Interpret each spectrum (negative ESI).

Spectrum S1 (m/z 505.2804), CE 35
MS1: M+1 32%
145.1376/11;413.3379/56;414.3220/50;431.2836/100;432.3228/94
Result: Ion formula probably C28H41O8-. Some main peaks are unassigned, so the spectrum may be mixed. RT = 77.3 min

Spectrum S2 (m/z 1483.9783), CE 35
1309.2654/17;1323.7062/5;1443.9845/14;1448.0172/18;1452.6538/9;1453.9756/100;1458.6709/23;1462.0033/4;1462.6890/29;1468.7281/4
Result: Ion formula probably C81H145O19P2-. A better scan would help confirm this. RT = 77.3 min

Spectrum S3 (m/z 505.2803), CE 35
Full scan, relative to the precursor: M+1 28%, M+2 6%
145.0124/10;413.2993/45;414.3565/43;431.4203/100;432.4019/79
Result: Ion formula probably C28H41O8-. A better scan would help confirm this. Some main peaks are unassigned, so the spectrum may be mixed. RT = 77.4 min

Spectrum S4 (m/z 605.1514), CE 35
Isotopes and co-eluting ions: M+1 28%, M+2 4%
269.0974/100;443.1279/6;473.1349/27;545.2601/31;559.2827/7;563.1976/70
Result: Ion formula probably C28H29O15-. A better scan would help confirm this. Some main peaks are unassigned, so the spectrum may be mixed. RT = 77.4 min

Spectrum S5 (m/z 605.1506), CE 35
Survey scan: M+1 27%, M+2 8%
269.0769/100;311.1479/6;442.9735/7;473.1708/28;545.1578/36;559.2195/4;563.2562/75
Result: The ion is C28H29O15-. A better scan would help confirm this. Some main peaks are unassigned, so the spectrum may be mixed. RT = 77.5 min

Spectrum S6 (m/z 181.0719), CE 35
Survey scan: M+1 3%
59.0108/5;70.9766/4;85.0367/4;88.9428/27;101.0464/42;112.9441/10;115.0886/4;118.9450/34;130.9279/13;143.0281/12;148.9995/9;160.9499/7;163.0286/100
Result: Ion formula probably C6H13O6-. A better scan would help confirm this. Some main peaks are unassigned, so the spectrum may be mixed. RT = 77.5 min

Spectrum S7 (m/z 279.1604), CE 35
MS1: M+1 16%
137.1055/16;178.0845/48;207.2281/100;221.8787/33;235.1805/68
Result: Ion formula probably C16H23O4-. Some main peaks are unassigned, so the spectrum may be mixed. RT = 77.6 min

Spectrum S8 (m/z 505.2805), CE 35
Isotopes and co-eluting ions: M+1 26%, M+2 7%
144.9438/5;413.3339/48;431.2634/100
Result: Ion formula probably C28H41O8-. A better scan would help confirm this. RT = 77.7 min

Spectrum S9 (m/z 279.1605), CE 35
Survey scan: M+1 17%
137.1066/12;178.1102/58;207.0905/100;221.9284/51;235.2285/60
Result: Ion formula probably C16H23O4-. A better scan would help confirm this. Some main peaks are unassigned, so the spectrum may be mixed. RT = 77.8 min

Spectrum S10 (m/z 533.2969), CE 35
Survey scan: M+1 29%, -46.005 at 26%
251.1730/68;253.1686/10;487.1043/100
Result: Ion formula probably C26H45O11-. Another ion of the same compound would help confirm this. Some main peaks are unassigned, so the spectrum may be mixed. RT = 77.8 min

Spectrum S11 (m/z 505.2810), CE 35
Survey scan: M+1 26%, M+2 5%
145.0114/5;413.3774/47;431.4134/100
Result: Ion formula probably C28H41O8-. A better scan would help confirm this. Some main peaks are unassigned, so the spectrum may be mixed. RT = 77.8 min

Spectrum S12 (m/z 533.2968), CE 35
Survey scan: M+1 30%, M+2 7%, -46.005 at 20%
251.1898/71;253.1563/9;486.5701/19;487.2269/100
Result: The ion is C26H45O11-. Another ion of the same compound would help confirm this. Some main peaks are unassigned, so the spectrum may be mixed. RT = 77.8 min

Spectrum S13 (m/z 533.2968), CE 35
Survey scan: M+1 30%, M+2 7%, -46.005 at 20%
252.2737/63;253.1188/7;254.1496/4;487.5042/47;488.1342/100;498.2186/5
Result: Ion formula probably C26H45O11-. Another ion of the same compound would help confirm this. Some main peaks are unassigned, so the spectrum may be mixed. RT = 77.9 min

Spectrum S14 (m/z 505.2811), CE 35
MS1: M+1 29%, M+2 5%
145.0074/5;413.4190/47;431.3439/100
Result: Ion formula probably C28H41O8-. A better scan would help confirm this. Some main peaks are unassigned, so the spectrum may be mixed. RT = 77.9 min

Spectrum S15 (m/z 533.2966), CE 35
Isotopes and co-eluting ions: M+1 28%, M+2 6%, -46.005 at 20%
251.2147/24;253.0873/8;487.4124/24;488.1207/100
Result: Ion formula probably C26H45O11-. Another ion of the same compound would help confirm this. Some main peaks are unassigned, so the spectrum may be mixed. RT = 77.9 min

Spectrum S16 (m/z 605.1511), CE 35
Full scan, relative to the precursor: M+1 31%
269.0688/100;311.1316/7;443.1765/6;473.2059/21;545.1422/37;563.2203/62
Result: Ion formula probably C28H29O15-. A better scan would help confirm this. Some main peaks are unassigned, so the spectrum may be mixed. RT = 77.9 min

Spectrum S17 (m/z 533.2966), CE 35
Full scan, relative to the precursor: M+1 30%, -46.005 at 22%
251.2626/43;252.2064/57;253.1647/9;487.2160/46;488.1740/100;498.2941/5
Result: Ion formula probably C26H45O11-. Another ion of the same compound would help confirm this. Some main peaks are unassigned, so the spectrum may be mixed. RT = 78.0 min

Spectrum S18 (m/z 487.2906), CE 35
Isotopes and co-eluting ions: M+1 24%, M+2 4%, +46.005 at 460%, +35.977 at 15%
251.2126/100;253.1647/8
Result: Ion formula probably C25H43O9-. A better scan would help confirm this. Some main peaks are unassigned, so the spectrum may be mixed. RT = 78.0 min

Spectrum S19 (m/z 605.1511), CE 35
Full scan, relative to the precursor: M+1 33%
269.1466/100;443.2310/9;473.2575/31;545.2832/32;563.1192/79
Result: Ion formula probably C28H29O15-. A better scan would help confirm this. Some main peaks are unassigned, so the spectrum may be mixed. RT = 78.1 min

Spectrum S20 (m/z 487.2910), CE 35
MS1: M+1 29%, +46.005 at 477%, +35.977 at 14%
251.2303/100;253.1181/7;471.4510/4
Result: Ion formula probably C25H43O9-. A better scan would help confirm this. Some main peaks are unassigned, so the spectrum may be mixed. RT = 78.1 min

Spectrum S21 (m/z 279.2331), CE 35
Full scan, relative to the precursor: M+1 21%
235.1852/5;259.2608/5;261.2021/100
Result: Ion formula probably C18H31O2-. Some main peaks are unassigned, so the spectrum may be mixed. RT = 78.2 min

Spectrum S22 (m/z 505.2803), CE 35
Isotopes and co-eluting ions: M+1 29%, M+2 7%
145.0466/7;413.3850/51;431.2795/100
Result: Ion formula probably C28H41O8-. A better scan would help confirm this. Confidence 0.89. RT = 78.3 min.
Assigned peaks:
431.2795 C26H39O5- (loss of C2H2O3)

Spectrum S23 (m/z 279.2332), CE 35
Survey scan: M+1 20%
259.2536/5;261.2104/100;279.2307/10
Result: Ion formula probably C18H31O2-. A better scan would help confirm this. Some main peaks are unassigned, so the spectrum may be mixed. RT = 78.4 min

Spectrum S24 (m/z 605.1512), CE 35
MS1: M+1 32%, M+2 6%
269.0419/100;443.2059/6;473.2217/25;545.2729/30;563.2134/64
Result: The ion is C28H29O15-. A better scan would help confirm this. Some main peaks are unassigned, so the spectrum may be mixed. RT = 78.5 min

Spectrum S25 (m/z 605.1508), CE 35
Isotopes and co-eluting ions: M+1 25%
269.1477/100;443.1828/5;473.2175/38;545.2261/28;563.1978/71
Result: Ion formula probably C28H29O15-. A better scan would help confirm this. Some main peaks are unassigned, so the spectrum may be mixed. RT = 78.6 min

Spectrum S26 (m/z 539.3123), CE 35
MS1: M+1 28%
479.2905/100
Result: Ion formula probably C31H43N2O6-. Confidence 0.88. RT = 78.6 min.
Assigned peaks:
479.2905 C29H39N2O4- (loss of C2H4O2)

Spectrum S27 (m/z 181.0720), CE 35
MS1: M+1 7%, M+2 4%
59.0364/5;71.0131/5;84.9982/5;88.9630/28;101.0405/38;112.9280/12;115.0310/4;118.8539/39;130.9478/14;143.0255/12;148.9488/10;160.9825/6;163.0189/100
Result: Ion formula probably C6H13O6-. A better scan would help confirm this. Some main peaks are unassigned, so the spectrum may be mixed. RT = 78.7 min

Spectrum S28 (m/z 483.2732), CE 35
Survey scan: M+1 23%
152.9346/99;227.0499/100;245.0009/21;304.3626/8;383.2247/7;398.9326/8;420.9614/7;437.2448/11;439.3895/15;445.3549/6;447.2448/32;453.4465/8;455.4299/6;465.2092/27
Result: Ion formula probably C22H44O9P-. A better scan would help confirm this. Some main peaks are unassigned, so the spectrum may be mixed. RT = 78.7 min

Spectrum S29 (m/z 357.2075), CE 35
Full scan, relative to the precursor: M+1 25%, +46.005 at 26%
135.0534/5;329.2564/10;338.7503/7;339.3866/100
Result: Ion formula probably C22H29O4-. A better scan would help confirm this. Some main peaks are unassigned, so the spectrum may be mixed. RT = 78.8 min

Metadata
Listed for the study as a whole: Petroselinum crispum, blank sample
Acquired on: LTQ-FT (Thermo Fisher Scientific)
Sample: cultivar: Paramount; treatment: greenhouse grown, 15N labeled; organism: Petroselinum crispum; tissue: shoot
Data set: LC-MS analysis of parsley
